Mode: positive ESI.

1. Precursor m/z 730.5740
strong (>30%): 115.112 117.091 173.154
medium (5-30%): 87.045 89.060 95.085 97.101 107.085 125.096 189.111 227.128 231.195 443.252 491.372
Candidate ion formulas, none certain: C41H81NO7P+ 0.85. The first would be C41H80NO7P as [M+H]+. Assuming C41H81NO7P+: main product ions: 231.195 C13H27O3+, 227.128 C12H19O4+, 189.111 C9H17O4+, 173.154 C10H21O2+, 117.091 C6H13O2+, 115.112 C7H15O+, 107.085 C8H11+, 97.101 C7H13+, 95.085 C7H11+, 87.045 C4H7O2+. RT = 424 s

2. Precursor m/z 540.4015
strong (>30%): 85.101 [C6H13+] 89.060 133.086
medium (5-30%): 83.086 [C6H11+] 97.101 [C7H13+] 99.117 [C7H15+] 111.116 [C8H15+] 117.091 [C6H13O2+] 141.164 [C10H21+] 177.112 239.148 301.275 [C18H37O3+] 477.094 540.403 [C32H55NNaO4+ (precursor)]
Tentative composition C32H55NNaO4+. Another ion of the same compound would help confirm this. (p = 0.53). RT = 426 s

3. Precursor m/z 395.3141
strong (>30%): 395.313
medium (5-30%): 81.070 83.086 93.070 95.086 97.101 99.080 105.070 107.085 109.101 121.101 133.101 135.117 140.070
Candidate ion formulas, none certain: C24H43O4+ 0.43. Fragments with one fitting formula: 135.117 C10H15+, 133.101 C10H13+, 121.101 C9H13+, 109.101 C8H13+, 107.085 C8H11+, 105.070 C8H9+, 99.080 C6H11O+, 97.101 C7H13+, 95.086 C7H11+, 93.070 C7H9+, 83.086 C6H11+, 81.070 C6H9+. RT = 427 s

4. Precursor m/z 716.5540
strong (>30%): 89.060 [C4H9O2+] 133.086 [C6H13O3+]
medium (5-30%): 85.101 [C6H13+] 87.044 [C4H7O2+] 117.091 [C6H13O2+] 177.112 [C8H17O4+]
weak (<5%): 83.086 [C6H11+] 97.101 [C7H13+]
Tentatively CCCCCCCCCCCCCCOCCOCCOCCOCCOCCOCCOCCOCCOCCOCCOCCO or a related isomer (C36H74O12, [M+NH4]+). (p = 0.69). RT = 429 s.
Chance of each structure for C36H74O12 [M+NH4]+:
CCCCCCCCCCCCCCOCCOCCOCCOCCOCCOCCOCCOCCOCCOCCOCCO (0.69)
other (0.31)

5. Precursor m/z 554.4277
strong (>30%): 87.044 [C4H7O2+]
medium (5-30%): 85.101 [C6H13+] 89.060 [C4H9O2+]
weak (<5%): 133.086 [C6H13O3+]
Tentatively CCCCCCCCCCCCOCCOCCOCCOCCOCCOCCOCCOC(C)=O or a related isomer (C28H56O9, [M+NH4]+). Class: Carboxylic acids and derivatives. (p = 0.52). RT = 430 s.
Chance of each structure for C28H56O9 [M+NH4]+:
CCCCCCCCCCCCOCCOCCOCCOCCOCCOCCOCCOC(C)=O (0.52)
other (0.48)

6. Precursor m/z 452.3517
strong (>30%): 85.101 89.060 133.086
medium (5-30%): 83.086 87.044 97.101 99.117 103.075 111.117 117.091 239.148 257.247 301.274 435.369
Fragments with one fitting formula: 133.086 C6H13O3+, 117.091 C6H13O2+, 111.117 C8H15+, 99.117 C7H15+, 97.101 C7H13+, 89.060 C4H9O2+, 87.044 C4H7O2+, 85.101 C6H13+, 83.086 C6H11+. RT = 431 s

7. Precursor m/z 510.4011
strong (>30%): 87.044 [C4H7O2+]
medium (5-30%): 85.101 [C6H13+] 89.060 [C4H9O2+] 103.039 [C4H7O3+]
Tentatively CCCCCCCCCCCCOCCOCCOCCOCCOCCOCCOC(C)=O or a related isomer (C26H52O8, [M+NH4]+). (p = 0.55). RT = 432 s.
Chance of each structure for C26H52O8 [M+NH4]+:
CCCCCCCCCCCCOCCOCCOCCOCCOCCOCCOC(C)=O (0.55)
other (0.45)

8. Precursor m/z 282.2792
strong (>30%): 83.086 [C6H11+ (loss of C12H25NO)] 97.101 [C7H13+ (loss of C11H23NO)] 111.117 [C8H15+ (loss of C10H21NO)] 247.242 [C18H31+ (loss of H2O + NH3)] 282.279 [C18H36NO+ (precursor)]
medium (5-30%): 81.070 [C6H9+] 93.070 [C7H9+ (loss of C11H27NO)] 95.086 [C7H11+ (loss of C11H25NO)] 100.076 [C5H10NO+ (loss of C13H26)] 114.092 [C6H12NO+ (loss of C12H24)] 121.101 [C9H13+ (loss of C9H23NO)] 135.117 [C10H15+ (loss of C8H21NO)] 149.132 [C11H17+ (loss of C7H19NO)] 265.253 [C18H33O+ (loss of NH3)]
Tentatively the lipid FA 18:1 amide (C18H35NO, [M+H]+). (p = 0.52). RT = 432 s

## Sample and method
Species named by the depositors: Homo sapiens
Acquired on: Q Exactive
Extract: ethanol
Material: surface swab
Setting: house
Data set: Homechem LCMS data
